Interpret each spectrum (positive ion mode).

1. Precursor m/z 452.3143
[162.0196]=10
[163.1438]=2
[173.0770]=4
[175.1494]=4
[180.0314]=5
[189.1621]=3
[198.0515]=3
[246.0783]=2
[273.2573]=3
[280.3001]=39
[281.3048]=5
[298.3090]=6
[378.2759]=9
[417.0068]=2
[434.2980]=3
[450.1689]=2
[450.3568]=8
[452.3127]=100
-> Best ion formula, uncertain: C22H47NO6P+. This scan alone may not settle the call. Eluted at 8.2 min.

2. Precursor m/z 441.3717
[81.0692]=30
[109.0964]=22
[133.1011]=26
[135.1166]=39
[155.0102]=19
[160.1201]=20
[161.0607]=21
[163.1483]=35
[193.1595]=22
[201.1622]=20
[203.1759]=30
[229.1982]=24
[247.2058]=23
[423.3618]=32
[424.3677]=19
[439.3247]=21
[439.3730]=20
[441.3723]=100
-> Ion formula C30H49O2+; adduct and structure open. Some main peaks are unassigned, so the spectrum may be mixed. Eluted at 8.2 min.

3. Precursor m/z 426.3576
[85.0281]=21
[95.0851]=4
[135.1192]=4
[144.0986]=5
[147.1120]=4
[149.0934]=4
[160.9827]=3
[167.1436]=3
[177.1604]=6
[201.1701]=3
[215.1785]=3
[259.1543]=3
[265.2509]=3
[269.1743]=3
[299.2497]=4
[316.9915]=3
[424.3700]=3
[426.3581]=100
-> Best ion formula, uncertain: C25H48NO4+. Eluted at 8.2 min.

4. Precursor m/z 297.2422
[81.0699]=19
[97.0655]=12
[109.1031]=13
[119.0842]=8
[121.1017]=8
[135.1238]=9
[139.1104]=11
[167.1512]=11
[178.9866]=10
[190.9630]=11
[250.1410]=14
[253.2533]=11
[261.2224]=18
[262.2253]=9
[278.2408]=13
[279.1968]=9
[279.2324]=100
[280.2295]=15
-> Ion formula C18H33O3+; adduct and structure open. Eluted at 8.2 min.

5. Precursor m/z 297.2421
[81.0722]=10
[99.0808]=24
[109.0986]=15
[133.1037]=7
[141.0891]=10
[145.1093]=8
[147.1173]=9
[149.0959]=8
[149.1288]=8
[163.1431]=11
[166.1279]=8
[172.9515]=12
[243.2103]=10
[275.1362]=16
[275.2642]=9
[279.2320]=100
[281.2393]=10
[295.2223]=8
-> Ion formula C18H33O3+; adduct and structure open. Eluted at 8.2 min.

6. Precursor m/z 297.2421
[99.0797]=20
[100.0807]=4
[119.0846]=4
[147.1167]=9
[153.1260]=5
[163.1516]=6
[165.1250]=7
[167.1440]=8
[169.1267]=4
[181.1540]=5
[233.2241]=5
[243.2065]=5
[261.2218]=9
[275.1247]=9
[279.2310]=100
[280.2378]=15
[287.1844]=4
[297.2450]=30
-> Ion formula C18H33O3+; adduct and structure open. This scan alone may not settle the call. Eluted at 8.2 min.
Assigned peaks: 279.2310 = C18H31O2+; 153.1260 = C10H17O+; 147.1167 = C11H15+; 99.0797 = C6H11O+

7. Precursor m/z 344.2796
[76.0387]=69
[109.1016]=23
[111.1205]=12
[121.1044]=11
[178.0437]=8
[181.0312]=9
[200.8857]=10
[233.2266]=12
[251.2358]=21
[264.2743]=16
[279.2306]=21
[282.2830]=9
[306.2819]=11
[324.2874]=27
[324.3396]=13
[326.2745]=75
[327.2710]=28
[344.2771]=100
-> Ion formula C19H38NO4+; adduct and structure open. Eluted at 8.2 min.

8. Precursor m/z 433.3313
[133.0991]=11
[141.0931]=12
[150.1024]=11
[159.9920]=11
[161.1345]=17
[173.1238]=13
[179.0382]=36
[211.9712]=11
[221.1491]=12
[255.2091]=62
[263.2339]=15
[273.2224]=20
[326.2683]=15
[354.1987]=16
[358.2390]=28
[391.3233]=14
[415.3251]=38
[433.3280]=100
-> Best ion formula, uncertain: C27H45O4+. Eluted at 8.3 min.

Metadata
Organism: Mus musculus
Acquired on: maXis
Preparation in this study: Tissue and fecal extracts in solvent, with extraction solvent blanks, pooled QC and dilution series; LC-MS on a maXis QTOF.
Dataset: CalTech murine model autism study
